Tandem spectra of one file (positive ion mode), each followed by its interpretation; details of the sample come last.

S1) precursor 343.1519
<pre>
81.0700: 1
82.9450: 1
83.0860: 1
84.0622: 1
89.0599: 2
93.0704: 1
95.0487: 1
95.0854: 2
97.1007: 1
99.0807: 1
105.0336: 64 C7H5O+
106.0370: 2
109.1007: 1
121.1013: 1
123.0811: 1
123.1170: 1
125.0955: 2
133.0853: 1
137.0588: 1
149.0599: 2
151.1132: 2
153.0909: 1
163.0755: 100 C10H11O2+ (loss of C10H12O3)
164.0789: 10
209.1171: 4 C12H17O3+ (loss of C8H6O2)
291.1956: 2
326.1905: 1
343.1514: 1 precursor
</pre>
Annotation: [M+H]+ of C20H22O5; best candidate, uncertain: Di(propylene glycol) dibenzoate, CC(COCC(C)OC(=O)c1ccccc1)OC(=O)c1ccccc1. Likely class: Benzene and substituted derivatives. RT 3.0 min.
Candidates for C20H22O5 [M+H]+, with the chance of each: Di(propylene glycol) dibenzoate, CC(COCC(C)OC(=O)c1ccccc1)OC(=O)c1ccccc1 (0.60) | 2-(2-benzoyloxypropoxy)propyl benzoate, CC(COC(=O)c1ccccc1)OCC(C)OC(=O)c1ccccc1 (0.11) | 3-(3-benzoyloxypropoxy)propyl benzoate, O=C(OCCCOCCCOC(=O)c1ccccc1)c1ccccc1 (0.10) | 2-(1-benzoyloxypropan-2-yloxy)propyl benzoate, CC(COC(=O)c1ccccc1)OC(C)COC(=O)c1ccccc1 (0.09) | none of these (0.10)

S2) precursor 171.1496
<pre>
55.0548: 10 C4H7+ (loss of C5H12N2O)
69.0702: 3
72.0447: 39 C3H6NO+ (loss of C6H13N)
72.0812: 6 C4H10N+ (loss of C5H9NO)
81.0701: 4 C6H9+ (loss of C3H10N2O)
83.0857: 17 C6H11+ (loss of C3H8N2O)
86.0965: 3
88.9527: 88
89.0711: 77 C3H9N2O+ (loss of C6H10)
89.9400: 8
93.0698: 6 C7H9+ (loss of C2H10N2O)
97.1013: 7 C7H13+ (loss of C2H6N2O)
100.1122: 70 C6H14N+ (loss of C3H5NO)
101.1156: 3
106.9633: 18
107.0854: 6 C8H11+ (loss of CH8N2O)
107.9504: 9
111.0804: 3
113.1074: 15 C6H13N2+ (loss of C3H6O)
125.0963: 7 C8H13O+ (loss of CH6N2)
125.9613: 12
128.9503: 11
130.0612: 69
130.9664: 29
142.1465: 64
146.9612: 7
148.9772: 56
171.1493: 100 precursor
</pre>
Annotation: Likely formula C9H18N2O ([M+H]+, ion C9H19N2O+). RT 3.0 min.
Candidates for C9H18N2O [M+H]+, with the chance of each: 3-Cyclohexyl-1,1-dimethylurea, CN(C)C(=O)NC1CCCCC1 (0.32) | 1-Cyclohexyl-3-ethylurea, CCNC(=O)NC1CCCCC1 (0.04) | none of these (0.64)

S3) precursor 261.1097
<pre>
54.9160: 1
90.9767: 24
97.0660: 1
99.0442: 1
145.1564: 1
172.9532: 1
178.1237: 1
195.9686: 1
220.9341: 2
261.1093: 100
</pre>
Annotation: Composition C13H18NaO4+; not identified further. This ion alone may not settle the call. RT 3.0 min.

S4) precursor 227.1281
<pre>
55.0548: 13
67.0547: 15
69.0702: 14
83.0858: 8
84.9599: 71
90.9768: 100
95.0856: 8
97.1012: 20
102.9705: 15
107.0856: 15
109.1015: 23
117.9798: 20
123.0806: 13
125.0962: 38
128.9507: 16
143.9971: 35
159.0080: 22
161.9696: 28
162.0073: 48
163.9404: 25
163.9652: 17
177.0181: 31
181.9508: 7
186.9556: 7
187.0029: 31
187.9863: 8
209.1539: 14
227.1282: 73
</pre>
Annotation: Composition C12H19O4+; not identified further. A better scan would help confirm this. Some main peaks are unassigned, so the spectrum may be mixed. RT 3.0 min.

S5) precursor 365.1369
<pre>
57.0703: 3 C4H9+
81.0703: 5 C6H9+
84.0444: 4
90.9771: 3
93.0702: 3 C7H9+
97.0650: 5 C6H9O+
123.1170: 12 C9H15+
204.2057: 3
244.7587: 4
365.1365: 100 precursor
</pre>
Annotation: Best ion formula, uncertain: C20H22NaO5+. A better scan would help confirm this. RT 3.0 min.

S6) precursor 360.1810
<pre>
51.9911: 2
74.0966: 3
81.0702: 4
90.9776: 2
92.9213: 2
95.0857: 3
97.0648: 5 C6H9O+
97.1016: 2
99.0443: 2
105.0335: 41 C7H5O+
123.1171: 3
125.0960: 3
141.0917: 3
149.0599: 10 C9H9O2+
158.9700: 2
162.9995: 4
163.0755: 100 C10H11O2+ (loss of C10H15NO3)
163.1127: 3
164.0790: 10
206.9289: 4
</pre>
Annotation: [M+NH4]+ of C20H22O5; best candidate, uncertain: Di(propylene glycol) dibenzoate, CC(COCC(C)OC(=O)c1ccccc1)OC(=O)c1ccccc1. RT 3.1 min.
Candidates for C20H22O5 [M+NH4]+, with the chance of each: Di(propylene glycol) dibenzoate, CC(COCC(C)OC(=O)c1ccccc1)OC(=O)c1ccccc1 (0.61) | 2-(2-benzoyloxypropoxy)propyl benzoate, CC(COC(=O)c1ccccc1)OCC(C)OC(=O)c1ccccc1 (0.14) | 2-(1-benzoyloxypropan-2-yloxy)propyl benzoate, CC(COC(=O)c1ccccc1)OC(C)COC(=O)c1ccccc1 (0.06) | 3-(3-benzoyloxypropoxy)propyl benzoate, O=C(OCCCOCCCOC(=O)c1ccccc1)c1ccccc1 (0.04) | none of these (0.15)

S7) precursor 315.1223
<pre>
105.0336: 16 C7H5O+ benzoyl
149.0599: 100 C9H9O2+ (piece *CCOC(=O)c1ccccc1)
150.0633: 11
</pre>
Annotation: [M+H]+ of C18H18O5, probably Diethylene glycol dibenzoate, O=C(OCCOCCOC(=O)c1ccccc1)c1ccccc1. RT 3.1 min.
Candidates for C18H18O5 [M+H]+, with the chance of each: Diethylene glycol dibenzoate, O=C(OCCOCCOC(=O)c1ccccc1)c1ccccc1 (0.84) | none of these (0.16)

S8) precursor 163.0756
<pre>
82.0140: 2
84.9600: 4
100.0243: 11
105.0336: 100 C7H5O+ (loss of C3H6O)
106.0370: 8
107.0493: 4
116.9661: 3
118.0350: 4
131.0493: 2
135.0805: 3
139.9823: 12
140.0299: 4
145.0649: 1
163.0755: 28 precursor
</pre>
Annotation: Composition C10H11O2+; not identified further. A better scan would help confirm this. RT 3.1 min.
Candidates for C10H10O2 [M+H]+, with the chance of each: Allyl benzoate, C=CCOC(=O)c1ccccc1 (0.43) | Benzoylacetone, CC(=O)CC(=O)c1ccccc1 (0.16) | none of these (0.41)

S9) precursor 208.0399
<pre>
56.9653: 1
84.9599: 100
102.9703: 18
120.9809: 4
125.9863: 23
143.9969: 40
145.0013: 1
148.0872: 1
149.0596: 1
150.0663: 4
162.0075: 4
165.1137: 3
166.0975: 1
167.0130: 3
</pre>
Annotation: Probably not a sample metabolite as such: calcium adduct ion, CaC7H10N3O2+. RT 3.1 min.

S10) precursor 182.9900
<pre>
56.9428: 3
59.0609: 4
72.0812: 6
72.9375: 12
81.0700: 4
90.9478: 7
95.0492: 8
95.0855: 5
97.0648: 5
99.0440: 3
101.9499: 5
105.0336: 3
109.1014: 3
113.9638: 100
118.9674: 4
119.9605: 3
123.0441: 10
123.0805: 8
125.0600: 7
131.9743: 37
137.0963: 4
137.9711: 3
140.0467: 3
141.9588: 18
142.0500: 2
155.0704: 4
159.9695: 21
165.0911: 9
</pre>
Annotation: Reads as inorganic or metal-containing ion. A better scan would help confirm this. RT 3.1 min.

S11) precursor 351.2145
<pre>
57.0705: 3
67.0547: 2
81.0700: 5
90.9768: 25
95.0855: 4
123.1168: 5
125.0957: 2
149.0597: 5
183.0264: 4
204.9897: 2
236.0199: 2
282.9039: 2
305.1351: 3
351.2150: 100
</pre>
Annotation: Best ion formula, uncertain: C20H31O5+. A better scan would help confirm this. RT 3.1 min.

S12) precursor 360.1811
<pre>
81.0700: 5 C6H9+
83.0860: 2
90.9771: 3
93.0698: 4
95.0858: 4 C7H11+
99.0803: 3
105.0336: 46 C7H5O+
107.0855: 4
109.1013: 3
119.0855: 3
121.1016: 4 C9H13+
123.1171: 3
125.0958: 3
131.0862: 3
133.1010: 4 C10H13+
149.0597: 13 C9H9O2+
155.1078: 2
163.0754: 100 C10H11O2+ (loss of C10H15NO3)
164.0791: 11
194.2092: 3
280.9920: 3
297.2081: 3
</pre>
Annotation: [M+NH4]+ of C20H22O5; best candidate, uncertain: Di(propylene glycol) dibenzoate, CC(COCC(C)OC(=O)c1ccccc1)OC(=O)c1ccccc1. Likely class: Benzene and substituted derivatives. RT 3.2 min.
Candidates for C20H22O5 [M+NH4]+, with the chance of each: Di(propylene glycol) dibenzoate, CC(COCC(C)OC(=O)c1ccccc1)OC(=O)c1ccccc1 (0.60) | 2-(2-benzoyloxypropoxy)propyl benzoate, CC(COC(=O)c1ccccc1)OCC(C)OC(=O)c1ccccc1 (0.14) | 2-(1-benzoyloxypropan-2-yloxy)propyl benzoate, CC(COC(=O)c1ccccc1)OC(C)COC(=O)c1ccccc1 (0.06) | 3-(3-benzoyloxypropoxy)propyl benzoate, O=C(OCCCOCCCOC(=O)c1ccccc1)c1ccccc1 (0.04) | none of these (0.16)

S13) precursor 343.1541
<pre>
71.0860: 1
82.9452: 2
83.0856: 1
89.0598: 5
91.0536: 1
95.0855: 2
97.1015: 1
105.0336: 71 C7H5O+
106.0145: 1
106.0370: 6
107.0853: 2
123.1171: 2
125.0960: 2
133.0865: 1
134.9374: 1
163.0756: 100 C10H11O2+ (loss of C10H12O3)
164.0788: 13
178.2183: 1
221.9136: 1
229.9823: 1
240.2317: 5
273.1855: 1
289.1794: 1
291.1953: 2
307.1901: 1
</pre>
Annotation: [M+H]+ of C20H22O5; best candidate, uncertain: Di(propylene glycol) dibenzoate, CC(COCC(C)OC(=O)c1ccccc1)OC(=O)c1ccccc1. RT 3.3 min.
Candidates for C20H22O5 [M+H]+, with the chance of each: Di(propylene glycol) dibenzoate, CC(COCC(C)OC(=O)c1ccccc1)OC(=O)c1ccccc1 (0.60) | 2-(2-benzoyloxypropoxy)propyl benzoate, CC(COC(=O)c1ccccc1)OCC(C)OC(=O)c1ccccc1 (0.11) | 3-(3-benzoyloxypropoxy)propyl benzoate, O=C(OCCCOCCCOC(=O)c1ccccc1)c1ccccc1 (0.10) | 2-(1-benzoyloxypropan-2-yloxy)propyl benzoate, CC(COC(=O)c1ccccc1)OC(C)COC(=O)c1ccccc1 (0.09) | none of these (0.10)

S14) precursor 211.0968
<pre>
56.9653: 4
57.0703: 1
69.0702: 1
80.9481: 6
81.0702: 2
86.9559: 2
87.0442: 2
88.9527: 17
91.0541: 2
95.0491: 2
99.0440: 4 C5H7O2+ (loss of C6H8O2)
105.0336: 61 C7H5O+ (loss of C4H10O3)
106.0369: 5
106.9631: 2
107.0858: 1
109.1011: 4 C8H13+ (loss of C3H2O4)
129.9792: 4
133.1017: 2
147.9899: 6
149.0599: 100 C9H9O2+ (loss of C2H6O2)
150.0640: 13
151.1122: 1
152.0070: 7
168.0770: 19
169.0798: 2
175.1476: 1
193.1232: 1
211.0958: 2 precursor
</pre>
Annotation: [M+H]+ of C11H14O4; best candidate, uncertain: 2-(2-Hydroxyethoxy)ethyl benzoate, O=C(OCCOCCO)c1ccccc1. Likely class: Benzene and substituted derivatives. RT 3.3 min.
Candidates for C11H14O4 [M+H]+, with the chance of each: 2-(2-Hydroxyethoxy)ethyl benzoate, O=C(OCCOCCO)c1ccccc1 (0.57) | none of these (0.43)

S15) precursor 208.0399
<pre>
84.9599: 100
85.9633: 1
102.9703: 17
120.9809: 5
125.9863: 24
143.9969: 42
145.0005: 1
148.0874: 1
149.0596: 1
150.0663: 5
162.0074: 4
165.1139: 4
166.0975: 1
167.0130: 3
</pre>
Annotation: Probably not a sample metabolite as such: calcium adduct ion, CaC7H10N3O2+. RT 3.3 min.

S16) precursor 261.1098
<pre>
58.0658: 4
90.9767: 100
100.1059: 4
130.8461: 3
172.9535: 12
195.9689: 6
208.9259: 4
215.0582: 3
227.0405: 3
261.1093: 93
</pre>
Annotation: Best ion formula, uncertain: C13H18NaO4+. A better scan would help confirm this. Some main peaks are unassigned, so the spectrum may be mixed. RT 3.4 min.

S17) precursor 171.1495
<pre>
55.0547: 12 C4H7+ (loss of C5H12N2O)
57.0705: 7 C4H9+ (loss of C5H10N2O)
69.0701: 11 C5H9+ (loss of C4H10N2O)
72.0447: 51 C3H6NO+ (loss of C6H13N)
72.0811: 8 C4H10N+ (loss of C5H9NO)
83.0856: 16 C6H11+ (loss of C3H8N2O)
88.9527: 76
89.0711: 78 C3H9N2O+ (loss of C6H10)
89.9400: 4
97.1014: 7 C7H13+ (loss of C2H6N2O)
100.1122: 100 C6H14N+ (loss of C3H5NO)
101.1156: 8
106.9634: 13
107.0856: 3
107.9505: 3
111.0554: 6
113.1075: 15 C6H13N2+ (loss of C3H6O)
125.0963: 9 C8H13O+ (loss of CH6N2)
125.9614: 3
128.9512: 8
130.0612: 94
130.9667: 17
142.1466: 66
143.1504: 8
146.9619: 9
147.9907: 5
148.9772: 39
171.1495: 97 precursor
</pre>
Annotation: Likely formula C9H18N2O ([M+H]+, ion C9H19N2O+). RT 3.4 min.
Candidates for C9H18N2O [M+H]+, with the chance of each: 2-amino-N-cyclohexylpropanamide, CC(N)C(=O)NC1CCCCC1 (0.19) | 1-Cyclohexyl-3-ethylurea, CCNC(=O)NC1CCCCC1 (0.08) | none of these (0.73)

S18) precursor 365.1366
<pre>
57.0342: 2 C3H5O+
57.0704: 3 C4H9+
80.9479: 3
90.9765: 6
95.0858: 4 C7H11+
123.9769: 3
128.1067: 3
149.0600: 4 C9H9O2+
177.2118: 3
243.0978: 3 C13H16NaO3+ (loss of C7H6O2)
365.1361: 100 precursor
</pre>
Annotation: Best ion formula, uncertain: C20H22NaO5+. RT 3.4 min.
Candidates for C20H22O5 [M+Na]+, with the chance of each: (4-butoxycarbonylphenyl) 4-ethoxybenzoate, CCCCOC(=O)c1ccc(OC(=O)c2ccc(OCC)cc2)cc1 (0.27) | none of these (0.73)

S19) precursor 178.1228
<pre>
58.0656: 17 C3H8N+ (loss of C8H8O)
59.0496: 1
59.0735: 1
73.0287: 5
88.0216: 2
89.0598: 1
91.0543: 10 C7H7+ (loss of C4H9NO)
93.0696: 1
105.0337: 5 C7H5O+ (loss of C4H11N)
119.0492: 44 C8H7O+ (loss of C3H9N)
119.0851: 1
120.0527: 4
128.9511: 1
133.0646: 1
147.0442: 1
149.0235: 17
150.0269: 2
155.9748: 2
161.0589: 1
172.9521: 1
178.1227: 100 precursor
</pre>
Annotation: Likely formula C11H16NO ([M]+, ion C11H16NO+). RT 3.4 min.
Candidates for C11H16NO [M]+, with the chance of each: trimethyl(phenacyl)azanium, C[N+](C)(C)CC(=O)c1ccccc1 (0.51) | none of these (0.49)

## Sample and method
Acquired on: Q Exactive
Sample: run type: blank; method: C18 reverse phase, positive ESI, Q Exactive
Keywords: SEED, untargeted metabolomics, fecal
